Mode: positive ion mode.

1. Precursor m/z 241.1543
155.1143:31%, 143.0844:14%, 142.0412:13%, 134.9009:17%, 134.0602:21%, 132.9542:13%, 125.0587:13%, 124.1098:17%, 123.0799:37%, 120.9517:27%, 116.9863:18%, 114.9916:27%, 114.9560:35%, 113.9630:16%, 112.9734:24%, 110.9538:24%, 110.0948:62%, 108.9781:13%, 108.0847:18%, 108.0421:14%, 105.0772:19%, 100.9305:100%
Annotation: Tentative composition C12H21N2O3+. Some main peaks are unassigned, so the spectrum may be mixed. Retention 0.1 min.

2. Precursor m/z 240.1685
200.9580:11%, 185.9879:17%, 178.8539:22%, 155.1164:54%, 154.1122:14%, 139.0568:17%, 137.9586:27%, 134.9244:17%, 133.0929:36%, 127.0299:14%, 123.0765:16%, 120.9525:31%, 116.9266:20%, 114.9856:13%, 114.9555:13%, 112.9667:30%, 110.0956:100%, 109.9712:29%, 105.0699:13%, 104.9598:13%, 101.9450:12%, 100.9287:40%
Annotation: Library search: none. No formula scored well. Low-mass fragments fit 110.0956 C7H12N+. Retention 0.1 min.

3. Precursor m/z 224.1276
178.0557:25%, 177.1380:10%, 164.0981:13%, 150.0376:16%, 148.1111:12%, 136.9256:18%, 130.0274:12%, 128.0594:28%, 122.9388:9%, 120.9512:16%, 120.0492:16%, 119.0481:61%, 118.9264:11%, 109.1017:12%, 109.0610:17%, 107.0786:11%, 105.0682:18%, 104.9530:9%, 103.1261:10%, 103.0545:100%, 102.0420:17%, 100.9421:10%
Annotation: Tentative composition C12H18NO3+. Some main peaks are unassigned, so the spectrum may be mixed. Retention 0.1 min.

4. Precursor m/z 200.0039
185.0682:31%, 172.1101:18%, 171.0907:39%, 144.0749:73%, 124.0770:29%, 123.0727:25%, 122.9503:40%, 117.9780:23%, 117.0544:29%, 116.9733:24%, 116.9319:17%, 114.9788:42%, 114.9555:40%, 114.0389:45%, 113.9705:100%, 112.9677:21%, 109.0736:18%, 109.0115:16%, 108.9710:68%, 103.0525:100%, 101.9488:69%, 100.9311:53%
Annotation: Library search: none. No formula scored well. Retention 0.2 min.

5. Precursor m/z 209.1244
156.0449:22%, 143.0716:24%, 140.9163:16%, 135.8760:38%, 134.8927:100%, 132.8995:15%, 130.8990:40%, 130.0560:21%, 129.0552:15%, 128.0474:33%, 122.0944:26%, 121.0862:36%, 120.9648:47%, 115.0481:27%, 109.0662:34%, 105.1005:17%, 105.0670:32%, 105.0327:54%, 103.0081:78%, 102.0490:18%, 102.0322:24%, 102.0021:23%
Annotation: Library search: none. No formula scored well. Retention 0.2 min.

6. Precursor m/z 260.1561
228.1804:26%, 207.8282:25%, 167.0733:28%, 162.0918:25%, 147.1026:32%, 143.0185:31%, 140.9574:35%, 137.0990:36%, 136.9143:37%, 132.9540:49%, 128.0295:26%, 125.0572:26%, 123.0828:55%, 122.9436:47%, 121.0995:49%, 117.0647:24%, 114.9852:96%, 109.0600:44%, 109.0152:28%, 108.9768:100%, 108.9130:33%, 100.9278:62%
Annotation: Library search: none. No formula scored well. Retention 0.4 min.

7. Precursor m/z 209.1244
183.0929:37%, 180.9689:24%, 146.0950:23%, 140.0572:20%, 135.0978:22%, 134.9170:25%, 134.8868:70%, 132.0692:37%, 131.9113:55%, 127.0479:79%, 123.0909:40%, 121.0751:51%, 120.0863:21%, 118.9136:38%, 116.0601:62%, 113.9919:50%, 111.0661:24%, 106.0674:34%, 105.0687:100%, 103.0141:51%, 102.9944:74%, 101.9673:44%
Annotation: Possibly a dimer of the ion at 105.0687. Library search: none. No formula scored well. Retention 0.4 min.

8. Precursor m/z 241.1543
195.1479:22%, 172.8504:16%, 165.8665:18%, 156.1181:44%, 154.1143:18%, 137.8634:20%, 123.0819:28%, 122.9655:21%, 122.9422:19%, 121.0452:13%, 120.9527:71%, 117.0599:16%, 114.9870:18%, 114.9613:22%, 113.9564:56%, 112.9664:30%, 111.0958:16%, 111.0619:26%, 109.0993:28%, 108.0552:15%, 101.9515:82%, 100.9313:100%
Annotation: Tentative composition C12H21N2O3+. Some main peaks are unassigned, so the spectrum may be mixed. Retention 0.5 min.

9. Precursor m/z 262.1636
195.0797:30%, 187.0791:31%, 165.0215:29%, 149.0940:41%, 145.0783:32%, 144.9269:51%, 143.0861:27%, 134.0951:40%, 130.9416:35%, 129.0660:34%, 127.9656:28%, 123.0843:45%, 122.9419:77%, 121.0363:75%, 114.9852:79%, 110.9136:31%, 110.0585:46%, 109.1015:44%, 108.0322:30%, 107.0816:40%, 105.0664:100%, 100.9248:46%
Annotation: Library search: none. No formula scored well. Low-mass fragments fit 143.0861 C11H11+, 109.1015 C8H13+. Retention 0.6 min.

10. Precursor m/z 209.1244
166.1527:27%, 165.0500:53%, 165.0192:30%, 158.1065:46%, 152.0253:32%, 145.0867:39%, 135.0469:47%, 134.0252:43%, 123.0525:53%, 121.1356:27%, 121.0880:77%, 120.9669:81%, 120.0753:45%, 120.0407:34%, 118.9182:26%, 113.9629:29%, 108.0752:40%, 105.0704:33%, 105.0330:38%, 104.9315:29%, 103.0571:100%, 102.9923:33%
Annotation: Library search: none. No formula scored well. Retention 1.1 min.

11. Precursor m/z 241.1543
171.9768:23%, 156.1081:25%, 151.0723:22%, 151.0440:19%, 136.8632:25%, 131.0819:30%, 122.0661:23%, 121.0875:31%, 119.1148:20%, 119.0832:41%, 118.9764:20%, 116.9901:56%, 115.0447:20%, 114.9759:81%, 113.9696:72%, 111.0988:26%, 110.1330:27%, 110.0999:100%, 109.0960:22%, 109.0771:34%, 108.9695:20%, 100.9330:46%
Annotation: Tentative composition C12H21N2O3+. Some main peaks are unassigned, so the spectrum may be mixed. Retention 1.2 min.

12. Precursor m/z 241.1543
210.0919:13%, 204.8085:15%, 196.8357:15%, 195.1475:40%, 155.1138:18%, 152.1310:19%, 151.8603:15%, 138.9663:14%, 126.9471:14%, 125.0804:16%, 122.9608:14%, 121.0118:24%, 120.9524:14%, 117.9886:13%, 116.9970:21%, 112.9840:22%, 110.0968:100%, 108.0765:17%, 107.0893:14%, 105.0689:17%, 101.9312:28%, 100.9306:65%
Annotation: Tentative composition C12H21N2O3+. Some main peaks are unassigned, so the spectrum may be mixed. Retention 1.2 min.

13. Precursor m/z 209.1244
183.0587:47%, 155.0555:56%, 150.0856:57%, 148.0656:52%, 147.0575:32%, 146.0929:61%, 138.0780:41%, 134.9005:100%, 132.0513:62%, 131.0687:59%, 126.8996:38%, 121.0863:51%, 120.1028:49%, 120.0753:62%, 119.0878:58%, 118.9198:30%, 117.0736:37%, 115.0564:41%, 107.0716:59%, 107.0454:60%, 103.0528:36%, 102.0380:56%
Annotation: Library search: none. No formula scored well. Retention 3.8 min.

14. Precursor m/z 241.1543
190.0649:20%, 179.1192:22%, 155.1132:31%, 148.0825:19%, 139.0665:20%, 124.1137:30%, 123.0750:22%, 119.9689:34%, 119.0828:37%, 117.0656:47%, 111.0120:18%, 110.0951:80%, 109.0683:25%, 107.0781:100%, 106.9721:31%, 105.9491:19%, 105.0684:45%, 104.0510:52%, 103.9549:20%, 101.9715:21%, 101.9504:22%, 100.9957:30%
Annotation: Tentative composition C12H21N2O3+. Some main peaks are unassigned, so the spectrum may be mixed. Retention 3.9 min.

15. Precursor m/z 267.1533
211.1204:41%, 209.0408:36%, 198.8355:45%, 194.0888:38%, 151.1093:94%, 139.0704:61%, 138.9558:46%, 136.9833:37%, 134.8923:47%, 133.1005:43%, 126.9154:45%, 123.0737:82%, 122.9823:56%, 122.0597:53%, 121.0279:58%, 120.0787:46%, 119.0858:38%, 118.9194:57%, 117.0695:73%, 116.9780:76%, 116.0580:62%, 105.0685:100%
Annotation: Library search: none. No formula scored well. Low-mass fragments fit 133.1005 C10H13+, 119.0858 C9H11+, 117.0695 C9H9+. Retention 4.2 min.

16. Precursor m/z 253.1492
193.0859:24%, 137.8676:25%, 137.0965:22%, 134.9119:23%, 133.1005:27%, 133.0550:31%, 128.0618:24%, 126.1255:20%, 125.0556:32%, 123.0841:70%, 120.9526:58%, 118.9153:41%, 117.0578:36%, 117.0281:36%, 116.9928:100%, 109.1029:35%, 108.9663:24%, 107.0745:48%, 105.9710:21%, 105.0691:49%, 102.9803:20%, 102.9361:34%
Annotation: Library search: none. No formula scored well. Retention 4.4 min.

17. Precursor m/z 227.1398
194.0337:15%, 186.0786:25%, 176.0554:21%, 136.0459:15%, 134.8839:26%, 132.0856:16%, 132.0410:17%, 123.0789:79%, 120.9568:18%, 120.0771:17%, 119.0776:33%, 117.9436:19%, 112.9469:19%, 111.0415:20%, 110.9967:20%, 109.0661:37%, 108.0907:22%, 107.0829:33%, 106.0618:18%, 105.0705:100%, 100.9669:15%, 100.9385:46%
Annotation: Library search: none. No formula scored well. Low-mass fragments fit 105.0705 C8H9+. Retention 5.0 min.

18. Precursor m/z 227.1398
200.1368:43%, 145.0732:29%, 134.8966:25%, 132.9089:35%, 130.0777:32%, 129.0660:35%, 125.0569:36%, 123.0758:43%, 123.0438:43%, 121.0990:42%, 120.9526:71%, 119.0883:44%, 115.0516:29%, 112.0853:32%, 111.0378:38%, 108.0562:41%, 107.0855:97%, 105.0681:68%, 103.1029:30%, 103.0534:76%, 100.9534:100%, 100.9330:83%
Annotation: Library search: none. No formula scored well. Low-mass fragments fit 107.0855 C8H11+, 103.0534 C8H7+. Retention 5.2 min.

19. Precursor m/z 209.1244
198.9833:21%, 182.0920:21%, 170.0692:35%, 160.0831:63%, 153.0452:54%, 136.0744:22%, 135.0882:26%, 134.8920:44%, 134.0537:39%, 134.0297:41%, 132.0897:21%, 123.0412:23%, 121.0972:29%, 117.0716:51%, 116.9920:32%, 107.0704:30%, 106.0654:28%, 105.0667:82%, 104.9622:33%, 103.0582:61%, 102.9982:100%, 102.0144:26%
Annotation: Possibly a dimer of the ion at 105.0667. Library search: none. No formula scored well. Retention 5.4 min.

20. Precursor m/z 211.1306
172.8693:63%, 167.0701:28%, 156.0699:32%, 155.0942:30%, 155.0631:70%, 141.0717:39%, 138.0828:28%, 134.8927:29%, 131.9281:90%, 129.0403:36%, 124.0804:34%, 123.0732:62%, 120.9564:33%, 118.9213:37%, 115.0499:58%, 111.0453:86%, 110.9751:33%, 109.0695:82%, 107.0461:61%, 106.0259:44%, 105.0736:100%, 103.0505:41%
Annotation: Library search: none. No formula scored well. Retention 5.4 min.

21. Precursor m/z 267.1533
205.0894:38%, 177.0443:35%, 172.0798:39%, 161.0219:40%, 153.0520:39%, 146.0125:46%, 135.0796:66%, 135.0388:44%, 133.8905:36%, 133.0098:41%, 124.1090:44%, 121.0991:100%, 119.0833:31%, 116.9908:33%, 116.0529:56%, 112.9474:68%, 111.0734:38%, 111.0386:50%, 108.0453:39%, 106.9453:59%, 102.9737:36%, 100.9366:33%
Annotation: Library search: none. No formula scored well. Retention 5.7 min.

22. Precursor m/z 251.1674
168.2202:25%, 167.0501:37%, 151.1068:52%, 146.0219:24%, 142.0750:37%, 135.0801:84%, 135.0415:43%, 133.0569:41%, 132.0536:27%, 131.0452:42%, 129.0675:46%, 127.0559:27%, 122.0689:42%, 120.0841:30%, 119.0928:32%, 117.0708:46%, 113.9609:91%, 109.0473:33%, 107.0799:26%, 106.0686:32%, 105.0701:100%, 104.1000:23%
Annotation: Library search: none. No formula scored well. Retention 5.8 min.

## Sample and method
Listed for the study as a whole: rat, mouse
Instrument: 6530 QTOF/MS
Preparation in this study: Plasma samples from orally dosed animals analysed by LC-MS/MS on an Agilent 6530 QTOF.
Material: plasma
Dataset: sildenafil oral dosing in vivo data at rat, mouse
Tags: sildenafil, in vivo, oral dosing, rat, mouse
